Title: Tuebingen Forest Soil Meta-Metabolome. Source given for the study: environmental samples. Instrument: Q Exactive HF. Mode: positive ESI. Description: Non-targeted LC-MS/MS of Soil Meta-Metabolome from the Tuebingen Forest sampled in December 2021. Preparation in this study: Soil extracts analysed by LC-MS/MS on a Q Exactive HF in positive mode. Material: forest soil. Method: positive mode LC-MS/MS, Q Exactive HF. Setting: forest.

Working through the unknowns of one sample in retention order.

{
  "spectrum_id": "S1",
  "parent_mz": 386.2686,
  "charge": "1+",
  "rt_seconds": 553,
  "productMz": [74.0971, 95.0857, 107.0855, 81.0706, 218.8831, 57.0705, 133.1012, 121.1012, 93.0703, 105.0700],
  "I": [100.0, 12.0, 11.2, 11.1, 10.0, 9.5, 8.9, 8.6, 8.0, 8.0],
  "ann": ["C4H12N+", "C7H11+", "C8H11+", "C6H9+", "", "C4H9+", "", "", "C7H9+", "C8H9+"]
}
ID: Best ion formula, uncertain: C24H36NO3+. This scan alone may not settle the call. (p = 0.90)

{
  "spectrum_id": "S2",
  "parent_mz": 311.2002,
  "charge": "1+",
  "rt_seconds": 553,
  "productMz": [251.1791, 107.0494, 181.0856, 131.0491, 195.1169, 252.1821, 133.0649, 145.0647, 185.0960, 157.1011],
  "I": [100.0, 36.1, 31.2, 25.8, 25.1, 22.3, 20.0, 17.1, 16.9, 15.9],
  "ann": ["C19H23+ loss of C2H4O2", "C7H7O+", "", "C9H7O+", "C15H15+", "", "C9H9O+", "C10H9O+", "C13H13O+", "C12H13+"]
}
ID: Best ion formula, uncertain: C21H27O2+. (p = 0.82)

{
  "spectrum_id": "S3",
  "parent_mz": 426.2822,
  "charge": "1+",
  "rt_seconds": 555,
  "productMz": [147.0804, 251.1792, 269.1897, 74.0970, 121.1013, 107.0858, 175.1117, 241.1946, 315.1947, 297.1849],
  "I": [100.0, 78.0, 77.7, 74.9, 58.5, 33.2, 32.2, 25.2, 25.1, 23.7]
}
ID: Low-mass fragments fit 107.0858 C8H11+, 74.0970 C4H12N+. Candidate ion formulas, none certain: C27H40NOS+ 0.16.

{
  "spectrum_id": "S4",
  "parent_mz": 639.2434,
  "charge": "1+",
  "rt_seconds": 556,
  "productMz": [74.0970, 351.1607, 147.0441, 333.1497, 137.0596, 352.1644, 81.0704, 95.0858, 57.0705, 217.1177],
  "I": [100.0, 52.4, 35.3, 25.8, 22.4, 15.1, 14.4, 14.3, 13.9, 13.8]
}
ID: Low-mass fragments fit 95.0858 C7H11+, 81.0704 C6H9+, 74.0970 C4H12N+.

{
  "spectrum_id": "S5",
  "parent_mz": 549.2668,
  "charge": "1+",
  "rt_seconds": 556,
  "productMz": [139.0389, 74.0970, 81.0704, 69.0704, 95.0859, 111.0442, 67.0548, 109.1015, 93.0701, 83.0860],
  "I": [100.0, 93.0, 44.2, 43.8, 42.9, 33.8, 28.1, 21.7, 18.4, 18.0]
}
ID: Low-mass fragments fit 139.0389 C7H7O3+, 111.0442 C6H7O2+, 109.1015 C8H13+, 95.0859 C7H11+, 93.0701 C7H9+, 83.0860 C6H11+, 81.0704 C6H9+, 74.0970 C4H12N+, 69.0704 C5H9+, 67.0548 C5H7+.

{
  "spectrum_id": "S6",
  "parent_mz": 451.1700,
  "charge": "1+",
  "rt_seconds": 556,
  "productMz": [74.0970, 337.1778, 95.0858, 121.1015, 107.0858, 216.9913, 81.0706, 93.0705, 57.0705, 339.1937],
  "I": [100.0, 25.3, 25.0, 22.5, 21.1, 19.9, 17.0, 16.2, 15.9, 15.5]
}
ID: Low-mass fragments fit 107.0858 C8H11+, 95.0858 C7H11+, 93.0705 C7H9+, 74.0970 C4H12N+.

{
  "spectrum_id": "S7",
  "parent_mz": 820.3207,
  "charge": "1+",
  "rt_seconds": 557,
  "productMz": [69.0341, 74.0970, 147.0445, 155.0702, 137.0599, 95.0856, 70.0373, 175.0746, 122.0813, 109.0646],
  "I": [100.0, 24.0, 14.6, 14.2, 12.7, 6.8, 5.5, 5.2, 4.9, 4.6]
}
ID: Low-mass fragments fit 155.0702 C8H11O3+, 137.0599 C8H9O2+, 95.0856 C7H11+, 74.0970 C4H12N+, 69.0341 C4H5O+.

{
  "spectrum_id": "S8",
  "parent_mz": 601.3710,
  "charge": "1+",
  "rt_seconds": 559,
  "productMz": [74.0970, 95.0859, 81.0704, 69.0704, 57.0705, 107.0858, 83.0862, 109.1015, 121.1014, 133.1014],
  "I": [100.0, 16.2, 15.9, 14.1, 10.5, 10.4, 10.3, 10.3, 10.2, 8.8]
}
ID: Low-mass fragments fit 109.1015 C8H13+, 107.0858 C8H11+, 95.0859 C7H11+, 81.0704 C6H9+, 74.0970 C4H12N+, 69.0704 C5H9+.

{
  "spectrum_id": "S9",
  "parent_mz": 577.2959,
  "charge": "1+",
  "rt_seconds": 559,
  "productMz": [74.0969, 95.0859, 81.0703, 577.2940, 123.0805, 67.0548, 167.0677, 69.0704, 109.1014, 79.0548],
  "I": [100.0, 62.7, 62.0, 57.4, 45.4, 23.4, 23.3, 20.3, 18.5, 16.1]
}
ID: Low-mass fragments fit 123.0805 C8H11O+, 109.1014 C8H13+, 95.0859 C7H11+, 81.0703 C6H9+, 79.0548 C6H7+, 74.0969 C4H12N+, 69.0704 C5H9+, 67.0548 C5H7+.

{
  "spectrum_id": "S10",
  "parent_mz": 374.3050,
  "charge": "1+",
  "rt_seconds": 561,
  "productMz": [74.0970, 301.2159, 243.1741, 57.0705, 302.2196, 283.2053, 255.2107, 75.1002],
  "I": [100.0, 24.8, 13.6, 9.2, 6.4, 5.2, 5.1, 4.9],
  "ann": ["C4H12N+", "C20H29O2+ loss of C4H11N", "C17H23O+", "C4H9+", "", "", "C19H27+", ""]
}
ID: Composition C24H40NO2+; not identified further. This scan alone may not settle the call. (p = 0.96)

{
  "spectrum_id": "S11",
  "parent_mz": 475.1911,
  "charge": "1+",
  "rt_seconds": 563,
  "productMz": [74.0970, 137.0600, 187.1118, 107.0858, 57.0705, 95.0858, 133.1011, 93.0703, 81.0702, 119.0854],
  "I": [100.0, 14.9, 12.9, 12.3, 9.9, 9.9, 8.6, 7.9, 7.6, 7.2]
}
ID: Low-mass fragments fit 137.0600 C8H9O2+, 119.0854 C9H11+, 107.0858 C8H11+, 95.0858 C7H11+, 93.0703 C7H9+, 81.0702 C6H9+, 74.0970 C4H12N+. Candidate ion formulas, none certain: C20H31N2O11+ 0.10.

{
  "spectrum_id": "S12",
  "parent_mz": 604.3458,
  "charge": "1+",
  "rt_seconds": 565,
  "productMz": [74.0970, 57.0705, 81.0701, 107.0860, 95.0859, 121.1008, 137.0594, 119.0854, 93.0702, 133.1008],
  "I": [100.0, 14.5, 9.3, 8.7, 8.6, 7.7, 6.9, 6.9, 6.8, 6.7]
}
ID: Low-mass fragments fit 119.0854 C9H11+, 107.0860 C8H11+, 95.0859 C7H11+, 93.0702 C7H9+, 81.0701 C6H9+, 74.0970 C4H12N+.

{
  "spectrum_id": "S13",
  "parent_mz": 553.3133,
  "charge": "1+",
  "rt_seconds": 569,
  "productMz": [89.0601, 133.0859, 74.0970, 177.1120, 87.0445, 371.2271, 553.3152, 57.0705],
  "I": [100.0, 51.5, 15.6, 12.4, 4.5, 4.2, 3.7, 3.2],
  "ann": ["", "", "", "", "C4H7O2+", "", "precursor", ""]
}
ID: Best ion formula, uncertain: C31H46NaO7+. Another ion of the same compound would help confirm this. (p = 0.90)

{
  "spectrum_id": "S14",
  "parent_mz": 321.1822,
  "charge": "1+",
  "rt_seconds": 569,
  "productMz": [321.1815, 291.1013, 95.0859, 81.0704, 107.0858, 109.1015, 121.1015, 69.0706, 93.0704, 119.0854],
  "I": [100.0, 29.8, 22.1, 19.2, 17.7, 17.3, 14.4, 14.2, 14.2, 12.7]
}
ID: Low-mass fragments fit 119.0854 C9H11+, 109.1015 C8H13+, 107.0858 C8H11+, 95.0859 C7H11+, 93.0704 C7H9+, 81.0704 C6H9+.

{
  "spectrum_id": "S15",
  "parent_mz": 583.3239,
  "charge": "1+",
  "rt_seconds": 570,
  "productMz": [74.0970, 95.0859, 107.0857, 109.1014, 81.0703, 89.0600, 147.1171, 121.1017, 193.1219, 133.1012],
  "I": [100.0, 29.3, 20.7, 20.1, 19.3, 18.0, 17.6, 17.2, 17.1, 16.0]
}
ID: Low-mass fragments fit 109.1014 C8H13+, 107.0857 C8H11+, 95.0859 C7H11+, 89.0600 C4H9O2+, 81.0703 C6H9+, 74.0970 C4H12N+.

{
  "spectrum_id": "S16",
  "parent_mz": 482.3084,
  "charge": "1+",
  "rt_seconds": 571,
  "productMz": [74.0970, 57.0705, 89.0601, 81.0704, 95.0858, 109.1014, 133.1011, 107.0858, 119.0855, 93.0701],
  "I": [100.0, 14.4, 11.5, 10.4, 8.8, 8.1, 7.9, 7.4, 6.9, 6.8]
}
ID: Candidate ion formulas, none certain: C30H44NO2S+ 0.73. Top candidate: [M+H]+ of C30H43NO2S. If C30H44NO2S+: peaks explained: 119.0855 C9H11+, 109.1014 C8H13+, 107.0858 C8H11+, 95.0858 C7H11+, 93.0701 C7H9+, 81.0704 C6H9+, 74.0970 C4H12N+, 57.0705 C4H9+.

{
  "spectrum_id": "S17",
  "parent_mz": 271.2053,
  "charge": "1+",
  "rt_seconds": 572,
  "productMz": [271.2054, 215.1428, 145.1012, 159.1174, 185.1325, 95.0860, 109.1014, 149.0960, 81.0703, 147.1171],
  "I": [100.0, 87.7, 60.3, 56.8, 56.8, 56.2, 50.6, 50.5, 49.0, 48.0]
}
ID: Mass differences fit C4H8 to 215.1428. Low-mass fragments fit 109.1014 C8H13+, 95.0860 C7H11+, 81.0703 C6H9+.

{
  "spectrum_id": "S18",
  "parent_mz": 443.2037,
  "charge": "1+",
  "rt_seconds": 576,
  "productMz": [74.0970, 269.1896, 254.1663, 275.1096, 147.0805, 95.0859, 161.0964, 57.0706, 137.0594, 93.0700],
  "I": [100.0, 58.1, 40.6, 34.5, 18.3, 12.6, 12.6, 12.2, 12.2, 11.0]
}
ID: Low-mass fragments fit 95.0859 C7H11+, 93.0700 C7H9+, 74.0970 C4H12N+.

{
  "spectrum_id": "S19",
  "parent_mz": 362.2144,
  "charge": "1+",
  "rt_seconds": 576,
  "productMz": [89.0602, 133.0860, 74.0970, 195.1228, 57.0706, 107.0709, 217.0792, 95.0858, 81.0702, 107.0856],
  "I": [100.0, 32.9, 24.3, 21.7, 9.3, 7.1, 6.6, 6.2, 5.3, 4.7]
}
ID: Low-mass fragments fit 107.0709 C4H11O3+, 95.0858 C7H11+, 89.0602 C4H9O2+, 81.0702 C6H9+, 74.0970 C4H12N+.

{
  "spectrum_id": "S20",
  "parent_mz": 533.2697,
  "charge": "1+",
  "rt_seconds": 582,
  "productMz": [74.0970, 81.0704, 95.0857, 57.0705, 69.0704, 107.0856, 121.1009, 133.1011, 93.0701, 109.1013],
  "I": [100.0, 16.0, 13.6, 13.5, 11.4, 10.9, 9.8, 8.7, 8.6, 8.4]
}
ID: Low-mass fragments fit 109.1013 C8H13+, 107.0856 C8H11+, 95.0857 C7H11+, 93.0701 C7H9+, 81.0704 C6H9+, 74.0970 C4H12N+, 69.0704 C5H9+. Candidate ion formulas, none certain: C24H41N2O11+ 0.24.

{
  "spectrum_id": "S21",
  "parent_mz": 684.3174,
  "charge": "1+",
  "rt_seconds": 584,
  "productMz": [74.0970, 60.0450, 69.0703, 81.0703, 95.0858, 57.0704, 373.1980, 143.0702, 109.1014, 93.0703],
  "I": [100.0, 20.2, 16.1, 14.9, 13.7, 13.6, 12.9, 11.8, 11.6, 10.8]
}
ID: Low-mass fragments fit 143.0702 C7H11O3+, 109.1014 C8H13+, 95.0858 C7H11+, 93.0703 C7H9+, 81.0703 C6H9+, 74.0970 C4H12N+, 69.0703 C5H9+, 57.0704 C4H9+. Candidate ion formulas, none certain: C28H50N3O16+ 0.33.

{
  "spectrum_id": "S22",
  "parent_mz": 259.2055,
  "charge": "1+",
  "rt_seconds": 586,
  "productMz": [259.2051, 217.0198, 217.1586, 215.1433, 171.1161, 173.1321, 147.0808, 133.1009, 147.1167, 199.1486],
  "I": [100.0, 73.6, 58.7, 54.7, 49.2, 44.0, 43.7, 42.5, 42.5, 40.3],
  "ann": ["precursor", "", "C15H21O+ loss of C3H6", "C15H19O+ loss of C3H8", "C13H15+ loss of C5H12O", "C13H17+ loss of C5H10O", "", "", "", "C15H19+ loss of C3H8O"]
}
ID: Composition C18H27O+; not identified further. (p = 0.98)

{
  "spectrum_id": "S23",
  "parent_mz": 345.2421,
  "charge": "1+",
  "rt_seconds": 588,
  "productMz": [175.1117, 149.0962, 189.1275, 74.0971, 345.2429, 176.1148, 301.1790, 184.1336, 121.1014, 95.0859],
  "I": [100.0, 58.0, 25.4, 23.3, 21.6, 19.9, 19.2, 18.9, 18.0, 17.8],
  "ann": ["C12H15O+", "", "C13H17O+", "", "precursor", "", "", "", "", "C7H11+"]
}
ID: C22H33O3+; most likely C22H32O3 as [M+H]+. No structure assigned. (p = 0.82)

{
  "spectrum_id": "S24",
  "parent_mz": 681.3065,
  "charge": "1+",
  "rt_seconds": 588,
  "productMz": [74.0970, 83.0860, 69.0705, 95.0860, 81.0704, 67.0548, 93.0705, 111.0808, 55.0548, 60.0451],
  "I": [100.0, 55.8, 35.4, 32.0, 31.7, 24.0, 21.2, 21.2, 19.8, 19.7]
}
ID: Low-mass fragments fit 111.0808 C7H11O+, 95.0860 C7H11+, 93.0705 C7H9+, 83.0860 C6H11+, 81.0704 C6H9+, 74.0970 C4H12N+, 69.0705 C5H9+, 67.0548 C5H7+.

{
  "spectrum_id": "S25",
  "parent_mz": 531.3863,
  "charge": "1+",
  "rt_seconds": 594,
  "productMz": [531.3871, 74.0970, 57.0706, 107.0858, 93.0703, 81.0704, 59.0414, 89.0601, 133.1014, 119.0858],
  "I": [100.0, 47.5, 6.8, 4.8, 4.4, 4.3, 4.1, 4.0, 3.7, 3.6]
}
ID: Composition C27H56NaO8+; not identified further. Another ion of the same compound would help confirm this.

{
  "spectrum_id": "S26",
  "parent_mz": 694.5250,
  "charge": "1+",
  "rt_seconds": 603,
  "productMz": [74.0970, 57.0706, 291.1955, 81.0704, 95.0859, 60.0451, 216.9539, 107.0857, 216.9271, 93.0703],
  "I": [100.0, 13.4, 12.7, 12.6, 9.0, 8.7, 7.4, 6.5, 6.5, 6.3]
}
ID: Low-mass fragments fit 107.0857 C8H11+, 95.0859 C7H11+, 93.0703 C7H9+, 81.0704 C6H9+, 74.0970 C4H12N+.

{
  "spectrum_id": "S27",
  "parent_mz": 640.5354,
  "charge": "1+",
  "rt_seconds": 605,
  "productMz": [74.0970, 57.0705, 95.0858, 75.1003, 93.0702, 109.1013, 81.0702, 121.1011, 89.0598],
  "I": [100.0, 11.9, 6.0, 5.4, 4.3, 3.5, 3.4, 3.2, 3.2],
  "ann": ["", "C4H9+", "C7H11+", "", "C7H9+", "", "", "", ""]
}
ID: Best ion formula, uncertain: C34H74NO9+. (p = 0.51)

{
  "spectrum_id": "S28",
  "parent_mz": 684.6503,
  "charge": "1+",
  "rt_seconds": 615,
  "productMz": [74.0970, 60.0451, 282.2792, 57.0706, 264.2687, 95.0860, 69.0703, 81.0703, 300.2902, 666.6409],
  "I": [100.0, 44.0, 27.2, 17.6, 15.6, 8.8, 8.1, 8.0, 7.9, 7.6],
  "ann": ["C4H12N+", "C2H6NO+", "C18H36NO+", "C4H9+", "C18H34N+", "C7H11+", "C5H9+", "C6H9+", "C18H38NO2+", "C42H84NO4+ loss of H2O"]
}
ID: C42H86NO5+; most likely C42H85NO5 as [M+H]+. No structure assigned. (p = 0.97)

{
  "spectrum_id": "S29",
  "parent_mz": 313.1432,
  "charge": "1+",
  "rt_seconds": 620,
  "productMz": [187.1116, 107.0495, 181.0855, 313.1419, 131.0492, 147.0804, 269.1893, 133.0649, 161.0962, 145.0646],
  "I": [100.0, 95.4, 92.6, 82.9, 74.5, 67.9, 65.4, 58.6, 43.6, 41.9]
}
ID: Low-mass fragments fit 145.0646 C10H9O+, 107.0495 C7H7O+.

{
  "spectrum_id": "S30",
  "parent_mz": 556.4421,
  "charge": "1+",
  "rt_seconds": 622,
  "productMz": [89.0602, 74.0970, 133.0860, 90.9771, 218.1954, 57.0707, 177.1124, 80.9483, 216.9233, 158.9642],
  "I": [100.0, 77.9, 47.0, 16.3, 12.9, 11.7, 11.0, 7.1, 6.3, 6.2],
  "ann": ["C4H9O2+", "", "", "", "", "C4H9+", "C8H17O4+", "", "", ""]
}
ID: Best ion formula, uncertain: C28H62NO9+. (p = 0.85)

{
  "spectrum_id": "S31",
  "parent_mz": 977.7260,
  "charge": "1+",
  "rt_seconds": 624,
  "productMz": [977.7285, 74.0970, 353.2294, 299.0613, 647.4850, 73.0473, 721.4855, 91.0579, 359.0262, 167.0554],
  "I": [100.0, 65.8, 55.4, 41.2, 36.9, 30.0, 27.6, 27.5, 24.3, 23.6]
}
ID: Low-mass fragments fit 74.0970 C4H12N+.

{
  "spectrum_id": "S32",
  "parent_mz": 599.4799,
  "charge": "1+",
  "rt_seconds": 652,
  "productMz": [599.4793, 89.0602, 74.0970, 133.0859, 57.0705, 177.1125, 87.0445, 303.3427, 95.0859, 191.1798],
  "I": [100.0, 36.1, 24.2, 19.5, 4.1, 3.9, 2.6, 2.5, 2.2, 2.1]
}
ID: Best ion formula, uncertain: C40H64NaO2+. Another ion of the same compound would help confirm this.

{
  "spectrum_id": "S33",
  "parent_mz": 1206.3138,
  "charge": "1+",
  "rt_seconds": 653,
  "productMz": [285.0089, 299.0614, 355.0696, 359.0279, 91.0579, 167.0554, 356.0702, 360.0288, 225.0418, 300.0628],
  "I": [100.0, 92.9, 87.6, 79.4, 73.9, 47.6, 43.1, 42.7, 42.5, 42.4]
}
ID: Reads as siloxane background ion. (p = 0.95)

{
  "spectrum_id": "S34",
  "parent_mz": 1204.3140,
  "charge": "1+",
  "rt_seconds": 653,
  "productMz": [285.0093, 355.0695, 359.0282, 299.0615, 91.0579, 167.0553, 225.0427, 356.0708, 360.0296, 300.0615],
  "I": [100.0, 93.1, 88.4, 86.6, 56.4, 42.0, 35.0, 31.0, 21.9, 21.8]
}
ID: Reads as siloxane background ion. (p = 0.95)
